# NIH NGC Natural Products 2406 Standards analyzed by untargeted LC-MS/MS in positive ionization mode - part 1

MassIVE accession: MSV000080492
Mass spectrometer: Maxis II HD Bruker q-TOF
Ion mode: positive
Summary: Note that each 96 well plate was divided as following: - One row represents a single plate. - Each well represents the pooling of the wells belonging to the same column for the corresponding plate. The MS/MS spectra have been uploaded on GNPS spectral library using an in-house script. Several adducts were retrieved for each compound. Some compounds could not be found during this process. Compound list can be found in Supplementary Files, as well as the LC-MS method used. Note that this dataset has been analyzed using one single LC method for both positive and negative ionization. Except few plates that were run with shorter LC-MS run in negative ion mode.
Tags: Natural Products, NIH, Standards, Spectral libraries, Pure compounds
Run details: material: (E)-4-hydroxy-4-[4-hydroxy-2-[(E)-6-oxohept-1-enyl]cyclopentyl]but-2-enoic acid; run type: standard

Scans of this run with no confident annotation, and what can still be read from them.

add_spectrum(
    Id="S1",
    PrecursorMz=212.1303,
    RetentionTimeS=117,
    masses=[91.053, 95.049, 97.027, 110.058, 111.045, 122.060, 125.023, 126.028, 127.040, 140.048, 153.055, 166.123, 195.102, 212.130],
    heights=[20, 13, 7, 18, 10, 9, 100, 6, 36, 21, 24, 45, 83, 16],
    label=["C7H7+", "C6H7O+", "C5H5O2+", "", "C6H7O2+", "C7H8NO+", "C6H5O3+", "", "C6H7O3+", "", "C8H9O3+", "C10H16NO+", "C11H15O3+", "precursor"]
)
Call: Tentative composition C11H18NO3+. Confidence 0.86.

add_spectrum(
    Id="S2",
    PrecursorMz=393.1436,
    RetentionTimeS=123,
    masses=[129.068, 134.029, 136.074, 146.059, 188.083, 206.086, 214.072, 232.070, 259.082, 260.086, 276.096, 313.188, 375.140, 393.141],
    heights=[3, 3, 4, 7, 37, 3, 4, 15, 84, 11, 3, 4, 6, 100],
    label=["", "", "", "C9H8NO+", "C10H10N3O+", "", "C9H12NO5+", "C11H10N3O3+", "", "", "", "", "", "precursor"]
)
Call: C17H21N4O7+; most likely C17H20N4O7 as [M+H]+. No structure assigned. Confidence 0.83.
Structure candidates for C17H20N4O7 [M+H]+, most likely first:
Riboflavol, Cc1cc2nc3c(=O)n(O)c(=O)nc-3n(CC(O)C(O)C(O)CO)c2cc1C 0.30
Cc1cc2nc3c(=O)[nH]c(=O)nc-3n(CC(O)C(O)C(O)CO)c2cc1CO 0.11
COc1cc2c(cc1C)nc1c(=O)[nH]c(=O)nc-1n2CC(O)C(O)C(O)CO 0.09
none of these 0.50

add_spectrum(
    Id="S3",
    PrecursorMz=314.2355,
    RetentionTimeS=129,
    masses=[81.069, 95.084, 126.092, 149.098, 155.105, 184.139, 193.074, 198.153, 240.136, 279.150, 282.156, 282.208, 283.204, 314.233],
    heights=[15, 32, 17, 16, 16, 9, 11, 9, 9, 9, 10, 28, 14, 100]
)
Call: Tentative composition C17H32NO4+.

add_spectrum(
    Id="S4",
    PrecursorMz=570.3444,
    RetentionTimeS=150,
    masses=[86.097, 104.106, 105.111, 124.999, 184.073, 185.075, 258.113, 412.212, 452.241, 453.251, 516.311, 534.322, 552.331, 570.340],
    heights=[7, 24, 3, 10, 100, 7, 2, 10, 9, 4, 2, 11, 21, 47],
    label=["C5H12N+", "C5H14NO+", "", "C2H6O4P+", "C5H15NO4P+", "", "", "C17H35NO8P+", "C20H39NO8P+", "", "", "C26H49NO8P+", "C26H51NO9P+", "precursor"]
)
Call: A weak lead: LPC 18:1;O3, C26H52NO10P, [M+H]+. Confidence 0.92.

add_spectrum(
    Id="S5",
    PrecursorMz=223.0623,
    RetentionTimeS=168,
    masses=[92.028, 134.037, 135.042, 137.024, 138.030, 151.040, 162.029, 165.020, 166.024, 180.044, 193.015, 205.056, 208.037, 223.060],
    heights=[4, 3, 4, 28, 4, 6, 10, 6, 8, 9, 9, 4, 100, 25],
    label=["", "", "", "C7H5O3+", "", "C8H7O3+", "", "C8H5O4+", "", "", "C9H5O5+", "", "", "precursor"]
)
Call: Tentative composition C11H11O5+. Confidence 0.59.
Structure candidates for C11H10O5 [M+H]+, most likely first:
reticulol, COc1c(O)cc2cc(C)oc(=O)c2c1O 0.14
none of these 0.86

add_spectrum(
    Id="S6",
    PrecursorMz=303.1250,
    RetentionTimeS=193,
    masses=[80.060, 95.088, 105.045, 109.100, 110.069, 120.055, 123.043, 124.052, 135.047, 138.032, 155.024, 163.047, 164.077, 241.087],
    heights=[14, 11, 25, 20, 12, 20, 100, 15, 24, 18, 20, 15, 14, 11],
    label=["", "", "", "C8H13+", "", "", "C7H7O2+", "", "", "", "", "", "", "C15H13O3+"]
)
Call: Tentative composition C17H19O5+. Confidence 0.59.

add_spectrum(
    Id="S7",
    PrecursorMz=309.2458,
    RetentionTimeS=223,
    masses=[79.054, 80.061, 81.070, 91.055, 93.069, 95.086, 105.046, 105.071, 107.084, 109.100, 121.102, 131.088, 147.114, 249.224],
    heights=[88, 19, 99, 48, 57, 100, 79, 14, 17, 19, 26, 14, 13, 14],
    label=["C6H7+", "", "C6H9+", "C7H7+", "C7H9+", "C7H11+", "", "C8H9+", "C8H11+", "C8H13+", "C9H13+", "", "", ""]
)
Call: Tentative composition C19H33O3+. Confidence 0.80.

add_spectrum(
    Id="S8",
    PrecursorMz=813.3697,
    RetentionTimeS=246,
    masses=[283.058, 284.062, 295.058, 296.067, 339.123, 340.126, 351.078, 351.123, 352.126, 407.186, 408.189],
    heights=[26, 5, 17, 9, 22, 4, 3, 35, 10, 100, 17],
    label=["C16H11O5+", "", "", "", "C20H19O5+", "", "", "C21H19O5+", "", "C25H27O5+", ""]
)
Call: Tentative composition C50H53O10+. Confidence 0.51.
